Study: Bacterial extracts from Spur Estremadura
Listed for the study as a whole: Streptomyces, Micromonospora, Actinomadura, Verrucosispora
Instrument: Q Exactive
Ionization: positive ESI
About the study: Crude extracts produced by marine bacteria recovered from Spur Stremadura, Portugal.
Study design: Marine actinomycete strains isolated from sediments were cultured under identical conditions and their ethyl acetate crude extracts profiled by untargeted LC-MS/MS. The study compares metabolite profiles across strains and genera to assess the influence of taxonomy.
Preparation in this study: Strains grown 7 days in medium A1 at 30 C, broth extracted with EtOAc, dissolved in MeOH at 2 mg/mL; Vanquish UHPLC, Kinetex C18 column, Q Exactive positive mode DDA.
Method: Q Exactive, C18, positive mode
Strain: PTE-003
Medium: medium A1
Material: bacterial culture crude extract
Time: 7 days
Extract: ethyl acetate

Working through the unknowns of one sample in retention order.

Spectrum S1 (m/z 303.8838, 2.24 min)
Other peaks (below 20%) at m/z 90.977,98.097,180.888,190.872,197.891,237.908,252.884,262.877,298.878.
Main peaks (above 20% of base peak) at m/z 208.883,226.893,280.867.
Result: Likely inorganic or metal-containing ion. Estimated probability 0.80.

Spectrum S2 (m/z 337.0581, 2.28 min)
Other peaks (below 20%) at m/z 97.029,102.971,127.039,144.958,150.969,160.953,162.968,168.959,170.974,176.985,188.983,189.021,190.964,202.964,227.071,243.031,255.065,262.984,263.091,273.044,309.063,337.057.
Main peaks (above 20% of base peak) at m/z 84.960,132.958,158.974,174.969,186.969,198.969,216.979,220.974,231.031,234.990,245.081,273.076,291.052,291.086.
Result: Neutral losses: CO to 309.063, CH2O2 to 291.052. By mass alone: 97.029 C5H5O2+. No confident formula. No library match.

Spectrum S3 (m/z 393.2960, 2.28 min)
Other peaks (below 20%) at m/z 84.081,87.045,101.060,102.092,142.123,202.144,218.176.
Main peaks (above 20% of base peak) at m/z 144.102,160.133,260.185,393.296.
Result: Ranked ion formulas (unconfirmed): C19H41N2O6+ 0.72. If C19H41N2O6+: fragment formulas: 260.185 C13H26NO4+, 218.176 C11H24NO3+, 202.144 C10H20NO3+, 160.133 C8H18NO2+, 144.102 C7H14NO2+, 142.123 C8H16NO+, 101.060 C5H9O2+, 87.045 C4H7O2+, 84.081 C5H10N+. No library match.

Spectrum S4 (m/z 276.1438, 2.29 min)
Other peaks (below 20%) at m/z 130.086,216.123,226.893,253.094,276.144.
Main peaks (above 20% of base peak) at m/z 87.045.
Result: Best ion formula, uncertain: C10H23NNaO6+. Another ion of the same compound would help confirm this. Estimated probability 0.90.
Peaks: 276.144 precursor; 216.123 C10H18NO4+ loss of H5NaO2; 87.045 C4H7O2+ loss of C6H16NNaO4

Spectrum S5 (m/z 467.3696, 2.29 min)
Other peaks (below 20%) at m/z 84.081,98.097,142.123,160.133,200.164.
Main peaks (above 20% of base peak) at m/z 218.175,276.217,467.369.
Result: Best ion formula, uncertain: C23H51N2O7+. Estimated probability 0.66.
Peaks: 467.369 precursor; 276.217 C14H30NO4+ loss of C9H21NO3; 218.175 C11H24NO3+; 200.164 C11H22NO2+; 160.133 C8H18NO2+; 142.123 C8H16NO+; 84.081 C5H10N+

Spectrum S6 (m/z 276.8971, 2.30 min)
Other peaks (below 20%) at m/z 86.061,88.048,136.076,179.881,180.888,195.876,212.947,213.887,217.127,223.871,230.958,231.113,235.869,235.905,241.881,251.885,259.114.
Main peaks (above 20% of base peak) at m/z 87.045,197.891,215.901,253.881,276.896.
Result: Likely inorganic or metal-containing ion. Estimated probability 0.80.

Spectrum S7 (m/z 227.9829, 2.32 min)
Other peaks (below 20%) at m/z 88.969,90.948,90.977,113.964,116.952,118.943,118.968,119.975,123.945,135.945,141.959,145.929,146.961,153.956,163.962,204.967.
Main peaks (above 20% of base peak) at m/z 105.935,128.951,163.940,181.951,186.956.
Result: Likely inorganic or metal-containing ion. Estimated probability 0.80.

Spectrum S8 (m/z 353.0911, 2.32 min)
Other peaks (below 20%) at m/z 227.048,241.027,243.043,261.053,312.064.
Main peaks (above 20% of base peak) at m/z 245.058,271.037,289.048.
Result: Probably not a sample metabolite as such: iron adduct ion, FeC15H23NO5+. Estimated probability 0.61.

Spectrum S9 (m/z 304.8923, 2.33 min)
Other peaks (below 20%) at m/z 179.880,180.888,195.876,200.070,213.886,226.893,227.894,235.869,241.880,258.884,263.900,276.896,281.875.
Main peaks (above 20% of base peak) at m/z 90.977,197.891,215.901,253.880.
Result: Likely inorganic or metal-containing ion. Estimated probability 0.80.

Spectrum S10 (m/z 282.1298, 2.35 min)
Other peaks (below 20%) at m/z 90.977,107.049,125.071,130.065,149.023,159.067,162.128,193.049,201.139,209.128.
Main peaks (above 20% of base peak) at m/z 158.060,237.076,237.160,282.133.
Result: By mass alone: 130.065 C9H8N+. No confident formula. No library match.

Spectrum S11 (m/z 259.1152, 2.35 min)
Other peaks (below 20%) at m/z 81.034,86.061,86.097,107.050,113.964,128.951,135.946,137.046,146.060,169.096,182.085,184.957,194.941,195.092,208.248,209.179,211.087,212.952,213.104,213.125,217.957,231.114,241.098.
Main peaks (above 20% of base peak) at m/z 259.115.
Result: The ion is C10H20NaO6+. Another ion of the same compound would help confirm this.

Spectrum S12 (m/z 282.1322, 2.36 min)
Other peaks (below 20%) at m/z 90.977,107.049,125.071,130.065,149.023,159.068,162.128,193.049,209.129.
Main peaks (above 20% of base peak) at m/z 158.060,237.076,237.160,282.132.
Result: Neutral losses: C2H7N to 237.076. By mass alone: 162.128 C11H16N+, 130.065 C9H8N+. No confident formula. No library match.

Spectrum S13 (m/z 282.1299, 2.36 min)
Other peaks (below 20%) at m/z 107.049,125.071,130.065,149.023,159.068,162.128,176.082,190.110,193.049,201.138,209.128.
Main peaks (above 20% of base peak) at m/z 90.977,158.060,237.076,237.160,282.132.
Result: By mass alone: 130.065 C9H8N+. No confident formula. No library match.

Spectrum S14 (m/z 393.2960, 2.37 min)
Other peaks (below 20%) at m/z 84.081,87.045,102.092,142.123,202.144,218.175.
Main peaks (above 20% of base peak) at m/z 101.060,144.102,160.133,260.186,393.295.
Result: Ranked ion formulas (unconfirmed): C19H41N2O6+ 0.72. If C19H41N2O6+: peaks explained: 260.186 C13H26NO4+, 218.175 C11H24NO3+, 202.144 C10H20NO3+, 160.133 C8H18NO2+, 144.102 C7H14NO2+, 142.123 C8H16NO+, 102.092 C5H12NO+, 101.060 C5H9O2+, 84.081 C5H10N+. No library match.

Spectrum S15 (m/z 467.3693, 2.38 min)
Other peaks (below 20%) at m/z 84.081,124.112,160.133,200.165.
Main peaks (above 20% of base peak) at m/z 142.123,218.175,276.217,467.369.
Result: Best ion formula, uncertain: C23H51N2O7+. Estimated probability 0.66.
Peaks: 467.369 precursor; 276.217 C14H30NO4+ loss of C9H21NO3; 218.175 C11H24NO3+; 160.133 C8H18NO2+; 142.123 C8H16NO+; 84.081 C5H10N+

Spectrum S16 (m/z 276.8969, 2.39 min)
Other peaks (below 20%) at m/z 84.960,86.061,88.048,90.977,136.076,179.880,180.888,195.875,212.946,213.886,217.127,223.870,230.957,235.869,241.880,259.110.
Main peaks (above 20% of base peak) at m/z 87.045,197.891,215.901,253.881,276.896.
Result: Likely inorganic or metal-containing ion. Estimated probability 0.80.
